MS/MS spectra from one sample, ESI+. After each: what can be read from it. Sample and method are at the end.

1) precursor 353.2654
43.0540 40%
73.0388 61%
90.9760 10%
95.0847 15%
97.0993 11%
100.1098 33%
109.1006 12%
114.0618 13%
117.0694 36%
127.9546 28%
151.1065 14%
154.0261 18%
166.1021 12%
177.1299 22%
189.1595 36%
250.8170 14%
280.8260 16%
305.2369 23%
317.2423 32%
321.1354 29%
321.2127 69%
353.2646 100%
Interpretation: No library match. Formula: undetermined. Losses from the precursor: 2 H2O to 317.2423. Small ions: 151.1065 C5H15N2O3+, 117.0694 C9H9+, 109.1006 C8H13+, 95.0847 C7H11+, 73.0388 C2H5N2O+, 43.0540 C3H7+.

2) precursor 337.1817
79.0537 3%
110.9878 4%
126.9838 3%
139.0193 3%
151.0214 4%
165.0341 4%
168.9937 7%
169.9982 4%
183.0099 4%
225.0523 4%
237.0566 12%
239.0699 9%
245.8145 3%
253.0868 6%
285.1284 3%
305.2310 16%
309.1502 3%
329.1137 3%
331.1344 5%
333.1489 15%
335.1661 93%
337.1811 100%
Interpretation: Reads as iron adduct ion (FeC18H33O2+). Estimated probability 0.80.

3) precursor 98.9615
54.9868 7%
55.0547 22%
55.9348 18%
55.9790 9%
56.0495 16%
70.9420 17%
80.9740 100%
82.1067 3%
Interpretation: Reads as inorganic or metal-containing ion. Estimated probability 0.80.

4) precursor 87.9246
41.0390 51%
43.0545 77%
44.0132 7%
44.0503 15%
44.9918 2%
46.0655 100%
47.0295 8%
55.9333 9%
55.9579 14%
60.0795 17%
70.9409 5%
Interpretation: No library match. Formula: undetermined.

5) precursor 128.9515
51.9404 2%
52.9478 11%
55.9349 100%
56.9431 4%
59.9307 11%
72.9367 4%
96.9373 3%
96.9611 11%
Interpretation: Reads as inorganic or metal-containing ion. Estimated probability 0.80.

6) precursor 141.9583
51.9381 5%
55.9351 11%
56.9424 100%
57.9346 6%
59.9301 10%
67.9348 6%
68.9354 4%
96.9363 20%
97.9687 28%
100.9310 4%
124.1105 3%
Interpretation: Reads as inorganic or metal-containing ion. Estimated probability 0.80.

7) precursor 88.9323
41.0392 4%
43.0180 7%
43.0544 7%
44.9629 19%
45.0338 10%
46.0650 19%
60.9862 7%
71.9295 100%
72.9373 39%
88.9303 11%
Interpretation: Reads as inorganic or metal-containing ion. Estimated probability 0.80.

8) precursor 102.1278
41.0401 16%
43.0537 3%
44.0496 9% "C2H6N+ (loss of C4H10)"
45.0358 18%
46.0287 9%
46.0657 31% "C2H8N+ (loss of C4H8)"
56.9345 8%
57.0700 6% "C4H9+ (loss of C2H7N)"
57.9349 11%
58.0655 100% "C3H8N+ (loss of C3H8)"
70.9421 4%
72.0807 28% "C4H10N+ (loss of C2H6)"
72.9365 21%
73.9307 12%
74.0604 4%
74.0967 74% "C4H12N+ (loss of C2H4)"
74.9701 4%
85.9411 5%
102.1273 82% "C6H16N+ (precursor)"
Interpretation: [M+H]+ of C6H15N, probably Triethylamine, CCN(CC)CC. Estimated probability 0.79.
Ranked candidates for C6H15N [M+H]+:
- Triethylamine, CCN(CC)CC (79%)
- something else (21%)

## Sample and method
Source: Homo sapiens
MS platform: 6545 Q-TOF LC/MS
Study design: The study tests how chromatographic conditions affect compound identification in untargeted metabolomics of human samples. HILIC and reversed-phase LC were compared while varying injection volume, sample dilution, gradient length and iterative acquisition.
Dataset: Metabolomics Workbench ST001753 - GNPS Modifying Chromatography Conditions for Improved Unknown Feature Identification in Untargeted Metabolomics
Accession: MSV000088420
